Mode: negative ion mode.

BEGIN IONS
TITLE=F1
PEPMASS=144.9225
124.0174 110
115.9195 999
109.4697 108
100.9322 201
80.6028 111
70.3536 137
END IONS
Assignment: Likely inorganic or metal-containing ion. This scan alone may not settle the call. Estimated probability 0.73. It comes off at 0.5 min. Collision energy 30.

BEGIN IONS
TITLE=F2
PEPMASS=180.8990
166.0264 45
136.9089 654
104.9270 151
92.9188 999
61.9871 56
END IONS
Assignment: Likely inorganic or metal-containing ion. Estimated probability 0.80. It comes off at 0.0 min. Collision energy 30.

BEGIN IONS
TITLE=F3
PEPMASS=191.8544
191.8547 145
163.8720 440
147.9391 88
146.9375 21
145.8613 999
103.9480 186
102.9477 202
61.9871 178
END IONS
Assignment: Likely inorganic or metal-containing ion. Estimated probability 0.80. It comes off at 0.1 min. Collision energy 30.

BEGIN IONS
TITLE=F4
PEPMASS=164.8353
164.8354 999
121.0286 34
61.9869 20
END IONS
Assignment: Likely inorganic or metal-containing ion. This scan alone may not settle the call. Estimated probability 0.76. It comes off at 0.2 min. Collision energy 30.

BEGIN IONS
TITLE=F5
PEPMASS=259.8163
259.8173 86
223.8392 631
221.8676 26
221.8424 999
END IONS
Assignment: Likely inorganic or metal-containing ion. This scan alone may not settle the call. Estimated probability 0.78. It comes off at 0.5 min. Collision energy 30.

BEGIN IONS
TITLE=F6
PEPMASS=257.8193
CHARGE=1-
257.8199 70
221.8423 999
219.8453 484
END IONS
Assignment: Likely inorganic or metal-containing ion. This scan alone may not settle the call. Estimated probability 0.78. It comes off at 0.4 min. Collision energy 30.

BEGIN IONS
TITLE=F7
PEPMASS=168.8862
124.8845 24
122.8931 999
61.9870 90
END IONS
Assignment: Likely inorganic or metal-containing ion. Estimated probability 0.80. It comes off at 0.1 min. Collision energy 30.

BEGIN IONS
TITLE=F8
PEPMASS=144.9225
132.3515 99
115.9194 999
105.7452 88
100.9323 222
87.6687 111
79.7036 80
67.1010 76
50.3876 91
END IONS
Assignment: Likely inorganic or metal-containing ion. This scan alone may not settle the call. Estimated probability 0.71. It comes off at 0.6 min. Collision energy 30.

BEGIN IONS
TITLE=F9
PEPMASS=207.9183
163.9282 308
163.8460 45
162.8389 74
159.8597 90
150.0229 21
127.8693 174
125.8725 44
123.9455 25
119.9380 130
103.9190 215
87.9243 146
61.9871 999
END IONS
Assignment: Likely inorganic or metal-containing ion. Estimated probability 0.80. It comes off at 0.1 min. Collision energy 30.

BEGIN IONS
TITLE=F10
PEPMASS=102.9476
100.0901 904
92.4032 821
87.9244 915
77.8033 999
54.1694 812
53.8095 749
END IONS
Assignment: Likely inorganic or metal-containing ion. This scan alone may not settle the call. Estimated probability 0.74. It comes off at 0.2 min. Collision energy 30.

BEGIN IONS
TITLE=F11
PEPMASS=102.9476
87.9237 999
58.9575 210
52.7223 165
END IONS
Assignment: Likely inorganic or metal-containing ion. This scan alone may not settle the call. Estimated probability 0.78. It comes off at 0.1 min. Collision energy 30.

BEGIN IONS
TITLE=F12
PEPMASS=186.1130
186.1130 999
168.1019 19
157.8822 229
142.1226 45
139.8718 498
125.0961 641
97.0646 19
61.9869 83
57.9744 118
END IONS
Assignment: Ion formula C9H16NO3-; adduct and structure open. It comes off at 0.1 min. Collision energy 30.

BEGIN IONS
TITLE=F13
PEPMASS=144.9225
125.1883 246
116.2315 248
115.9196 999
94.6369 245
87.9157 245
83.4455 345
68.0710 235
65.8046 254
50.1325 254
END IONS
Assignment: Likely inorganic or metal-containing ion. Estimated probability 0.80. It comes off at 0.4 min. Collision energy 30.

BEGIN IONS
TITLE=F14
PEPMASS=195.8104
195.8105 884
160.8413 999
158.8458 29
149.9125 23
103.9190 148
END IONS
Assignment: Likely inorganic or metal-containing ion. Estimated probability 0.80. It comes off at 0.1 min. Collision energy 30.

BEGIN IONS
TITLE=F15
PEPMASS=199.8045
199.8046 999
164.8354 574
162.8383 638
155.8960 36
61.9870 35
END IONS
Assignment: Likely inorganic or metal-containing ion. This scan alone may not settle the call. Estimated probability 0.78. It comes off at 0.4 min. Collision energy 30.

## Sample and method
Organism: Arabidopsis thaliana
Instrument: Thermo Q Exactive HF hybrid Orbitrap
This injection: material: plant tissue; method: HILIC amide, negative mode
Study: Arabidopsis Nit1 knockout metabolomics
